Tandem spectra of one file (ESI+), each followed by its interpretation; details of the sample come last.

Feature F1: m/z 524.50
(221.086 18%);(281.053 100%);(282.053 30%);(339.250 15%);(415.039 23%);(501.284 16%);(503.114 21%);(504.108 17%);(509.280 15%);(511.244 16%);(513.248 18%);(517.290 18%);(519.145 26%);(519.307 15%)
Reads as siloxane background ion. A better scan would help confirm this. (p = 0.93). tR 14.8 min.

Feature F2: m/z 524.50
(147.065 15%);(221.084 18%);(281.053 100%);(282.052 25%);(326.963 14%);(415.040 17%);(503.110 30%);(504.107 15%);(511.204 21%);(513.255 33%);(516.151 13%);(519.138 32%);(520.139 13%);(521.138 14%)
Reads as siloxane background ion. (p = 0.95). tR 14.9 min.

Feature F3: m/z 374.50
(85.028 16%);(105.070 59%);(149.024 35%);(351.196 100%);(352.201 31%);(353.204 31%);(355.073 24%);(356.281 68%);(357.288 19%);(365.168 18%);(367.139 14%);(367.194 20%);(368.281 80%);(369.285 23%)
Reads as siloxane background ion. A better scan would help confirm this. (p = 0.93). tR 14.9 min.

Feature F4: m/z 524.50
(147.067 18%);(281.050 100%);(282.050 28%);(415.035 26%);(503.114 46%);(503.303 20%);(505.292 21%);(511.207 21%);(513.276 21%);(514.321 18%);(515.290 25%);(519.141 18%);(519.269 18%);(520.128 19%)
Reads as siloxane background ion. A better scan would help confirm this. (p = 0.93). tR 15.0 min.

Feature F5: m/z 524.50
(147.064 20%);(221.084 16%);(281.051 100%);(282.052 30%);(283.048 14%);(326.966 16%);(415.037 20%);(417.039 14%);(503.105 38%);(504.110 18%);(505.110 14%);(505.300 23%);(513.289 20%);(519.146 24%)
Reads as siloxane background ion. A better scan would help confirm this. (p = 0.93). tR 15.1 min.

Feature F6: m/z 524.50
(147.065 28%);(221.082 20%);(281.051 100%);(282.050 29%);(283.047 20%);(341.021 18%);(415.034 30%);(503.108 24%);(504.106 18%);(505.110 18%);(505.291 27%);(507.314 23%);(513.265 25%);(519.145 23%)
Reads as siloxane background ion. A better scan would help confirm this. (p = 0.93). tR 15.0 min.

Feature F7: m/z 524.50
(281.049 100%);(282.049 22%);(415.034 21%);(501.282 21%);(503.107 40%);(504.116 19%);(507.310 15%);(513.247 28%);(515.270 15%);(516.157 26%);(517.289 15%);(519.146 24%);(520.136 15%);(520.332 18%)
Reads as siloxane background ion. A better scan would help confirm this. (p = 0.93). tR 14.8 min.

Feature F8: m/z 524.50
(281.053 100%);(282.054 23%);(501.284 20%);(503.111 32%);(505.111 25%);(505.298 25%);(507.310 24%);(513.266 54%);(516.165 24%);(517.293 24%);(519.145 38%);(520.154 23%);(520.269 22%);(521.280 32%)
Reads as siloxane background ion. A better scan would help confirm this. (p = 0.93). tR 14.9 min.

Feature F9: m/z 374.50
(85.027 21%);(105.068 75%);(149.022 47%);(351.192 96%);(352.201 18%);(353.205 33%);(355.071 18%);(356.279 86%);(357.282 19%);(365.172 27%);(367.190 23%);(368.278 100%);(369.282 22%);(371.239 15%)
Reads as siloxane background ion. A better scan would help confirm this. (p = 0.93). tR 14.9 min.

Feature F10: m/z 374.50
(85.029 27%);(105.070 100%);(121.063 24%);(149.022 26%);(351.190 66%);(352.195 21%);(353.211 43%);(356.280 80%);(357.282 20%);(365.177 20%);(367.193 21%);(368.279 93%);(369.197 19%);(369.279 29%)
Reads as siloxane background ion. A better scan would help confirm this. (p = 0.93). tR 14.9 min.

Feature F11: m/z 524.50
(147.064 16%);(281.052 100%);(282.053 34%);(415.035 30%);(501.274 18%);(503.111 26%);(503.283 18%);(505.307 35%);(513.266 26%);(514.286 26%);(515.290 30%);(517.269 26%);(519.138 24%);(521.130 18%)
Reads as siloxane background ion. A better scan would help confirm this. (p = 0.93). tR 15.0 min.

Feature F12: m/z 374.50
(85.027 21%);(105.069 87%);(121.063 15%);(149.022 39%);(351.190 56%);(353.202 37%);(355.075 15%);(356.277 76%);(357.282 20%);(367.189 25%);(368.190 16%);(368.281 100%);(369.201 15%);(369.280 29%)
Reads as siloxane background ion. A better scan would help confirm this. (p = 0.93). tR 14.9 min.

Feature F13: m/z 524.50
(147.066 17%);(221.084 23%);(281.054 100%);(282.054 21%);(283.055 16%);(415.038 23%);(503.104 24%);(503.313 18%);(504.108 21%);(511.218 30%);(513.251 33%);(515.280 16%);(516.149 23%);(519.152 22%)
Reads as siloxane background ion. A better scan would help confirm this. (p = 0.93). tR 14.8 min.

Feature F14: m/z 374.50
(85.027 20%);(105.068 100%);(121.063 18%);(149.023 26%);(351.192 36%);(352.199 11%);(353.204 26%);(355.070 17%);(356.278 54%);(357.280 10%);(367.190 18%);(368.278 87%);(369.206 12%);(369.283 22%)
Reads as siloxane background ion. A better scan would help confirm this. (p = 0.93). tR 14.8 min.

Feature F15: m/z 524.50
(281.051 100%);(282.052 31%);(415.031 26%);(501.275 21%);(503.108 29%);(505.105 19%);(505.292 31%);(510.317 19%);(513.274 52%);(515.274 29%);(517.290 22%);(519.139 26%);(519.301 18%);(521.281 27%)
Reads as siloxane background ion. A better scan would help confirm this. (p = 0.93). tR 15.0 min.

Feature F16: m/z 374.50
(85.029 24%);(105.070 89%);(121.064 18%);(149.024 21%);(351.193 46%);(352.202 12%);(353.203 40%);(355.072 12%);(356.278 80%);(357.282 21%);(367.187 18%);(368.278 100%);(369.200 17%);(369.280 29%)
Reads as siloxane background ion. A better scan would help confirm this. (p = 0.93). tR 14.8 min.

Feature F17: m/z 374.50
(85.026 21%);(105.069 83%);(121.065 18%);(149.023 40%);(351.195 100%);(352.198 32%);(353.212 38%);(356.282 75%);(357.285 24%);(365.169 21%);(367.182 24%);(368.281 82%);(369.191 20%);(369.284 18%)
Reads as siloxane background ion. A better scan would help confirm this. (p = 0.93). tR 14.9 min.

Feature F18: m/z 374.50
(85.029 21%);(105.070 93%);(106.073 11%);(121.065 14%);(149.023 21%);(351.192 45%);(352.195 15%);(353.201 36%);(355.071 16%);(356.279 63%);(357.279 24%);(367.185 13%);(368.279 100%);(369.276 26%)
Reads as siloxane background ion. A better scan would help confirm this. (p = 0.93). tR 14.8 min.

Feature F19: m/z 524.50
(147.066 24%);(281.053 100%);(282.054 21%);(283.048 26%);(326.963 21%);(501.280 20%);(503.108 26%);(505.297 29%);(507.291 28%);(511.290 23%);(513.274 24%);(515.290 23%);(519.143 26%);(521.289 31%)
Reads as siloxane background ion. A better scan would help confirm this. (p = 0.93). tR 15.0 min.

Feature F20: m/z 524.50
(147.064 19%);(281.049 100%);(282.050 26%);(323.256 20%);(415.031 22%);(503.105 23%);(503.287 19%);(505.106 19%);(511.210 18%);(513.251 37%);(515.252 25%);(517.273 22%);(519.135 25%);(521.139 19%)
Reads as siloxane background ion. A better scan would help confirm this. (p = 0.93). tR 14.9 min.

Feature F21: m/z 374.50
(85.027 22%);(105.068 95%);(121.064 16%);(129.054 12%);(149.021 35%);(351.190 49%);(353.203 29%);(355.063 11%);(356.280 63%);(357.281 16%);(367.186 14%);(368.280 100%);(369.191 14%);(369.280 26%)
Reads as siloxane background ion. A better scan would help confirm this. (p = 0.93). tR 14.9 min.

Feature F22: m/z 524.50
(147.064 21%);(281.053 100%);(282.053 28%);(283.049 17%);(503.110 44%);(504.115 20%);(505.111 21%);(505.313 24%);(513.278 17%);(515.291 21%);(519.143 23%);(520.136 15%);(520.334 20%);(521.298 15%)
Reads as siloxane background ion. A better scan would help confirm this. (p = 0.93). tR 15.1 min.

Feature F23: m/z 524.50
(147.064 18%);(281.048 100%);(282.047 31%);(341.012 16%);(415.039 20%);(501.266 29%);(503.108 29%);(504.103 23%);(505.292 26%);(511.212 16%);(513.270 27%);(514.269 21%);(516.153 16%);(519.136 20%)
Reads as siloxane background ion. A better scan would help confirm this. (p = 0.93). tR 14.9 min.

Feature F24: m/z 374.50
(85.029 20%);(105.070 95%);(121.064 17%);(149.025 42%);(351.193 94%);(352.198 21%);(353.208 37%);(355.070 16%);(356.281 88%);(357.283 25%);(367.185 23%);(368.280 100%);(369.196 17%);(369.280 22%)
Reads as siloxane background ion. A better scan would help confirm this. (p = 0.93). tR 14.9 min.

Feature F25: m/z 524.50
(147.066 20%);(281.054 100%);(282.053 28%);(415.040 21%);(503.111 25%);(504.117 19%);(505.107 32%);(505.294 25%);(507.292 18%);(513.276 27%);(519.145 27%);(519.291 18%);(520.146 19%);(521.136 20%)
Reads as siloxane background ion. (p = 0.95). tR 15.0 min.

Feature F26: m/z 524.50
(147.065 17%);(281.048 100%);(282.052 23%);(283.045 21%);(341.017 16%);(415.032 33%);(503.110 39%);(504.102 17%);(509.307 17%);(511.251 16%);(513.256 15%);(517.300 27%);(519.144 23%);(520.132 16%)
Reads as siloxane background ion. A better scan would help confirm this. (p = 0.93). tR 14.9 min.

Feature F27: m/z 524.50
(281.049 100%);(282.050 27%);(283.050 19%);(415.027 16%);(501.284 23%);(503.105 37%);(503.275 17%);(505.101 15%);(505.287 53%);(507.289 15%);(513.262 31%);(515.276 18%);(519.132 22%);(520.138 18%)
Reads as siloxane background ion. A better scan would help confirm this. (p = 0.93). tR 15.0 min.

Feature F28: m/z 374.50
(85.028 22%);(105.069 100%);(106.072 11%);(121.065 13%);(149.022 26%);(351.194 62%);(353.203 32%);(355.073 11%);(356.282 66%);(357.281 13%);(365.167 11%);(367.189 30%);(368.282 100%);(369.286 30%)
Reads as siloxane background ion. A better scan would help confirm this. (p = 0.93). tR 14.9 min.

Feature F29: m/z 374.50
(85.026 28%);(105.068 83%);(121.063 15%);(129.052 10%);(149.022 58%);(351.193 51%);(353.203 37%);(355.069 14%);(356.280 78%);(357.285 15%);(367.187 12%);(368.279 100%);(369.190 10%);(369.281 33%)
Reads as siloxane background ion. A better scan would help confirm this. (p = 0.93). tR 14.9 min.

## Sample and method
Source: Homo sapiens
Mass spectrometer: TripleTOF 5600+
Material: serum
Method: SWATH positive mode
Clinical group: NASH with hepatocellular carcinoma
Dataset: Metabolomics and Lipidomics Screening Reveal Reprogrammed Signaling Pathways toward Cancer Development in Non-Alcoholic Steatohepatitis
